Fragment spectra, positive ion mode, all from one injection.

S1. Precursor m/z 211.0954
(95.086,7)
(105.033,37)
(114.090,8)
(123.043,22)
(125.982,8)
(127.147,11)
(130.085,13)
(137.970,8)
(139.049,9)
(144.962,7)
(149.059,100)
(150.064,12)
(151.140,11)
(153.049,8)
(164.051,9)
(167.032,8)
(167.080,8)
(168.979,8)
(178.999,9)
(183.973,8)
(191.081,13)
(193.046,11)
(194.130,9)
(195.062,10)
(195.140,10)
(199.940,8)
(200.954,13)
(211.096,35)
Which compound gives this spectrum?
C11H15O4+; most likely C11H14O4 as [M+H]+. No structure assigned. This scan alone may not settle the call. Retention 53 s.
Fragment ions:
- 211.096 = C11H15O4+ precursor
- 149.059 = C9H9O2+ loss of C2H6O2
- 123.043 = C7H7O2+ loss of C4H8O2
- 105.033 = C7H5O+ loss of C4H10O3
- 95.086 = C7H11+ loss of C4H4O4

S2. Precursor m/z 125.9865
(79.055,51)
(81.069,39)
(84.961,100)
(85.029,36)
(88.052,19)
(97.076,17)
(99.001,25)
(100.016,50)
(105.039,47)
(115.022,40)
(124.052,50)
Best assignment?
Not annotated. Retention 59 s.

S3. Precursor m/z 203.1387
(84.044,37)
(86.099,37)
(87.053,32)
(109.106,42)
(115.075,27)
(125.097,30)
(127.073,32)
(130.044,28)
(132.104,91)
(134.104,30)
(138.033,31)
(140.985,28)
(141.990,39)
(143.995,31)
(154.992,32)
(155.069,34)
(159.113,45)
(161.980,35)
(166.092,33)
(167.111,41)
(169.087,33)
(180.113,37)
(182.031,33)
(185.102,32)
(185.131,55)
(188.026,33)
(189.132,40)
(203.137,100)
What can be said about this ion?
Ion formula probably C9H19N2O3+. Much of the strong signal is not assigned to this ion. Retention 59 s.

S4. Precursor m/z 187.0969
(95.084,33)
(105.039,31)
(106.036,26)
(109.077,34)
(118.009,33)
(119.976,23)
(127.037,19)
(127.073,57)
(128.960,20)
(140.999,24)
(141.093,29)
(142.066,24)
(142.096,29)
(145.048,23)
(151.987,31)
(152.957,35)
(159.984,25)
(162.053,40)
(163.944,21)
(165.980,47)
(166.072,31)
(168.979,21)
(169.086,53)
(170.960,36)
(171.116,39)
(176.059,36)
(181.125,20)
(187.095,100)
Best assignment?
Ion formula probably C9H15O4+. Much of the strong signal is not assigned to this ion. Retention 76 s.

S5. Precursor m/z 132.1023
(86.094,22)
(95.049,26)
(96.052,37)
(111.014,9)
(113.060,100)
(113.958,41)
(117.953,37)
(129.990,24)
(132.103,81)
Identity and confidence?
Ion formula probably C6H14NO2+. Much of the strong signal is not assigned to this ion. Retention 78 s.

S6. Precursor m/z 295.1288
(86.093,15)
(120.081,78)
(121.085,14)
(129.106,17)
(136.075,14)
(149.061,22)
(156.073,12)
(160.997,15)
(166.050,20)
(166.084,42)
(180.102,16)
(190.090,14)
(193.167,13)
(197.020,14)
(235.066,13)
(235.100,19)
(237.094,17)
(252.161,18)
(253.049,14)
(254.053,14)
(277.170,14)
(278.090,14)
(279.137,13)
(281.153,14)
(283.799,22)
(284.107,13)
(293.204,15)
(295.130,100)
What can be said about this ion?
Composition C14H19N2O5+; not identified further. This scan alone may not settle the call. Retention 123 s.

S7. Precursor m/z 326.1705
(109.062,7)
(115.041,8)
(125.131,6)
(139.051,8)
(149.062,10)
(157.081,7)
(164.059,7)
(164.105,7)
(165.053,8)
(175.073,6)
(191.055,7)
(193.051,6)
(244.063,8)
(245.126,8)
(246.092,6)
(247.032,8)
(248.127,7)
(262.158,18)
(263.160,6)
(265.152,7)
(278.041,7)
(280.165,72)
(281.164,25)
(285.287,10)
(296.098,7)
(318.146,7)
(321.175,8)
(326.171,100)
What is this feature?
Losses from the precursor: CH2O2 to 280.165. Formula candidates: C15H24N3O5+ (61% of fragment height). Retention 131 s.

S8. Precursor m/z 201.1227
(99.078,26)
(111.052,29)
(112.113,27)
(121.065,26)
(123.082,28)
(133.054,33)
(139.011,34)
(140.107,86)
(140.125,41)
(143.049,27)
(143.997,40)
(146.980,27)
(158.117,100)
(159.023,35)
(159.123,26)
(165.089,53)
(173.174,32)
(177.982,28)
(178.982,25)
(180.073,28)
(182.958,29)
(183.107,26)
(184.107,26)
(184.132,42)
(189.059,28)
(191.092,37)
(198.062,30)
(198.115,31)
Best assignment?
Losses from the precursor: HNCO to 158.117. Low-mass fragments fit 112.113 C7H14N+. Retention 134 s.

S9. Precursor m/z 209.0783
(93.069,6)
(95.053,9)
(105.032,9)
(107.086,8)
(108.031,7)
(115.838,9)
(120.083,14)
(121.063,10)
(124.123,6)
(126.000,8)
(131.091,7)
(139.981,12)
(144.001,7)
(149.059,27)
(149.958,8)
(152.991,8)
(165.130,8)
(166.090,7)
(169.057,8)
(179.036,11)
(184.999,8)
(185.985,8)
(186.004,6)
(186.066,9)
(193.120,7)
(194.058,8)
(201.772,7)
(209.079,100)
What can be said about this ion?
Ion formula probably C9H14NaO4+. This scan alone may not settle the call. Retention 150 s.

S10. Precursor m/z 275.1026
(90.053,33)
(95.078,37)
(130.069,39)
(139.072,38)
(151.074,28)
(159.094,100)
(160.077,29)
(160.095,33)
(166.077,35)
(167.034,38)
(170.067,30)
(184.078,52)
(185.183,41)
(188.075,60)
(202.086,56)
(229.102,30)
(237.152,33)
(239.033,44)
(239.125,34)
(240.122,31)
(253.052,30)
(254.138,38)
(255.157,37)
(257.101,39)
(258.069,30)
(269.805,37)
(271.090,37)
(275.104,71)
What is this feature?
Losses from the precursor: HCl to 239.125. Retention 151 s.

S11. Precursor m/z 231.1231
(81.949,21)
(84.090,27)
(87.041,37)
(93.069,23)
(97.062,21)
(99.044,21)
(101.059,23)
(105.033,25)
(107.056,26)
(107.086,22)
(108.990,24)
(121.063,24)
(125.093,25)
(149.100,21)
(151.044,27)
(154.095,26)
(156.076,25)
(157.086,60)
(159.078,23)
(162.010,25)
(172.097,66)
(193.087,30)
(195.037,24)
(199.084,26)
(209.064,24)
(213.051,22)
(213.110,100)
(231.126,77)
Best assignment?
Low-mass fragments fit 107.086 C8H11+. Retention 163 s.

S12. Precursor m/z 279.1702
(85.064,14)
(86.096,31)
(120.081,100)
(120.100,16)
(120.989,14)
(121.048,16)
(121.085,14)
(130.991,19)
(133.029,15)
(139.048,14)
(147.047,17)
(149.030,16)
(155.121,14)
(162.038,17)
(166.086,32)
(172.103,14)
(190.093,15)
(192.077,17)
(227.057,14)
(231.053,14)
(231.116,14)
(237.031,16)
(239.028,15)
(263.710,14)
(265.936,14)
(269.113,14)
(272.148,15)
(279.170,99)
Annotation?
Ion formula probably C15H23N2O3+. Retention 165 s.

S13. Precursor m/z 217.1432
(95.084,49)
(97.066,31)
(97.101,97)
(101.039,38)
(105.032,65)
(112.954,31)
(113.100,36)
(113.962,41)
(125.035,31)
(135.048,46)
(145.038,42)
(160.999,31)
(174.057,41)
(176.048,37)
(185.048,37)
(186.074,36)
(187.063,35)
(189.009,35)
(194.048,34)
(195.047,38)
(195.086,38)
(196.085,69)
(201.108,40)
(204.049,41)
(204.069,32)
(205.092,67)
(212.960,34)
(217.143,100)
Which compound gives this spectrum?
Ion formula probably C11H21O4+. This ion alone may not settle the call. Much of the strong signal is not assigned to this ion. Retention 166 s.

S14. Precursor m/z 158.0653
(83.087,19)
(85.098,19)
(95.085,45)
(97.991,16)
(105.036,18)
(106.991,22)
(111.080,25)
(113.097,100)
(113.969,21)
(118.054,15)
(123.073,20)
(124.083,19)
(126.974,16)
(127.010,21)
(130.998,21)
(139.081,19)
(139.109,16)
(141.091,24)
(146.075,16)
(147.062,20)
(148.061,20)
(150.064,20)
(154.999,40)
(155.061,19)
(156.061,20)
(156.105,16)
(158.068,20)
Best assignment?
Low-mass fragments fit 83.087 C6H11+. Retention 166 s.

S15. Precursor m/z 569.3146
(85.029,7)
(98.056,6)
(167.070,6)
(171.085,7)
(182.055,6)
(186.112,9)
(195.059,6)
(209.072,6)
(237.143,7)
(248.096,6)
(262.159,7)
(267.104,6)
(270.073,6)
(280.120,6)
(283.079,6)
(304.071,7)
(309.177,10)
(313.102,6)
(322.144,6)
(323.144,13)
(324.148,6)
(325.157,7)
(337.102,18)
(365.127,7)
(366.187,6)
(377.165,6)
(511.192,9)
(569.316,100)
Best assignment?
Ion formula probably C24H50NaO13+. This ion alone may not settle the call. Retention 177 s.

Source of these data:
Source: Homo sapiens
Acquired on: maXis (Bruker Daltonics maXis series)
Preparation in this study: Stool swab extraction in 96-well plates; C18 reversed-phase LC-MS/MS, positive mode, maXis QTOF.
Material: human stool
Title: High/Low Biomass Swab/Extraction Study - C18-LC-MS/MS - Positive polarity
